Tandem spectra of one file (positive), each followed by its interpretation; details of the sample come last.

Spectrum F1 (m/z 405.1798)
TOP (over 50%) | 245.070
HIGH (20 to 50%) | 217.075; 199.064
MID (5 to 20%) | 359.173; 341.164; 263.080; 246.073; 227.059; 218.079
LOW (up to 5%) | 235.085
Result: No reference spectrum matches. Ranked ion formulas (unconfirmed): C16H29N4O6S+ (score 0.14, explains 88%). tR 1.0 min.

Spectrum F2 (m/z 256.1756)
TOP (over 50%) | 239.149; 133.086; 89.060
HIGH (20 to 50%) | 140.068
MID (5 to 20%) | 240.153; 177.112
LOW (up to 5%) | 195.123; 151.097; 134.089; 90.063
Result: Likely pentaethylene glycol, OCCOCCOCCOCCOCCO (C10H22O6, [M+NH4]+). Likely class: Organooxygen compounds. Estimated probability 0.90. tR 1.0 min.
Annotated peaks: 89.060 C4H9O2+ from *CCOCCO; 133.086 C6H13O3+ from *CCOCCOCCO; 151.097 C6H15O4+ from *OCCOCCOCCO; 177.112 C8H17O4+ from *CCOCCOCCOCCO; 239.149 C10H23O6+
Candidates for C10H22O6 [M+NH4]+, with the chance of each: pentaethylene glycol, OCCOCCOCCOCCOCCO 0.90; not listed 0.10

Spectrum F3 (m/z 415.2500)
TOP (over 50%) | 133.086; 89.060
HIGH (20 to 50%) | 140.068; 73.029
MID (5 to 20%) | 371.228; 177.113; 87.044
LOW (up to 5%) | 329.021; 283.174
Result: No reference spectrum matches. Formula: undetermined. Low-mass fragments fit 89.060 C4H9O2+, 87.044 C4H7O2+, 73.029 C3H5O2+. Often a marker: 89.060 (polyethylene glycol unit); isomers are possible. tR 1.0 min.

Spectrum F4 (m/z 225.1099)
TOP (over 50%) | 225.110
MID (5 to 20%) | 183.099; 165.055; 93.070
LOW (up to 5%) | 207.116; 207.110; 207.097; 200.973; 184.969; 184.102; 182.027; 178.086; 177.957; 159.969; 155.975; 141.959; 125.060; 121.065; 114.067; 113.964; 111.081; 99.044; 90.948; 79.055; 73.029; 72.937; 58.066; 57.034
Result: Tentative composition C10H18NaO4+. A better scan would help confirm this. tR 1.0 min.

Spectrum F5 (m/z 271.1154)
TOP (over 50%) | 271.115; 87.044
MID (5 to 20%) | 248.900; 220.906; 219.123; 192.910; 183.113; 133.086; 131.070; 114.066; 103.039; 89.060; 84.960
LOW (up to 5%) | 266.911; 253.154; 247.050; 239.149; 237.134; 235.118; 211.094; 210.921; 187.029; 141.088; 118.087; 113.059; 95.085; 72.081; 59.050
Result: Tentative composition C11H20NaO6+. Estimated probability 0.51. tR 1.1 min.
Annotated peaks: 59.050 C3H7O+; 87.044 C4H7O2+; 89.060 C4H9O2+; 95.085 C7H11+; 103.039 C4H7O3+; 113.059 C6H9O2+; 131.070 C6H11O3+; 133.086 C6H13O3+; 141.088 C6H14NaO2+; 211.094 C9H16NaO4+; 219.123 C10H19O5+; 235.118 C10H19O6+; 271.115 C11H20NaO6+ (precursor)

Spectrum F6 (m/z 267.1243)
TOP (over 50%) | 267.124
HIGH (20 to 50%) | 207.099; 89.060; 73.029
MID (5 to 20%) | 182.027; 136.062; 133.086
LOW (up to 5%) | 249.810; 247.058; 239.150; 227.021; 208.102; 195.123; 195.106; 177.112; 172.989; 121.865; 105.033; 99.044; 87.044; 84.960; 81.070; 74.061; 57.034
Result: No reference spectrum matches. Formula: undetermined. Low-mass fragments fit 99.044 C5H7O2+, 89.060 C4H9O2+, 87.044 C4H7O2+, 81.070 C6H9+, 74.061 C3H8NO+, 73.029 C3H5O2+. Often a marker: 89.060 (polyethylene glycol unit); isomers are possible. tR 1.1 min.

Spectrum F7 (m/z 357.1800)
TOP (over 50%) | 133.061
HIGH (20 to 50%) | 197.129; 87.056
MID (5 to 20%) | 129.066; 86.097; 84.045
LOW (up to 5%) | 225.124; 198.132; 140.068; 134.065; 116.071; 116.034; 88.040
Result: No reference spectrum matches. Ranked ion formulas (unconfirmed): C20H25N2O4+ (score 0.48, explains 87%). Low-mass fragments fit 129.066 C5H9N2O2+, 87.056 C3H7N2O+, 86.097 C5H12N+, 84.045 C4H6NO+. tR 1.1 min.

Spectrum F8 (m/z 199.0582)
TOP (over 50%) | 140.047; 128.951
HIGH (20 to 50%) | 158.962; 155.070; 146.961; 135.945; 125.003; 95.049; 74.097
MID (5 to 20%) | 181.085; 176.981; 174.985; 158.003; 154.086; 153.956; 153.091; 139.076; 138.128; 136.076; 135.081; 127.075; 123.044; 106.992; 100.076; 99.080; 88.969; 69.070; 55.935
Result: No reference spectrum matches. Formula: undetermined. Low-mass fragments fit 69.070 C5H9+. tR 1.1 min.

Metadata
Source: Homo sapiens
Acquired on: Q Exactive
Study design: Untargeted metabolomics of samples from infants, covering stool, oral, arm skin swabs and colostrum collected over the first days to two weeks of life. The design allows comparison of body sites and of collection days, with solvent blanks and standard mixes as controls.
Material: feces
Method: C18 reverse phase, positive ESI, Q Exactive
Time: day 2
Extract: ethanol-water (9:1)
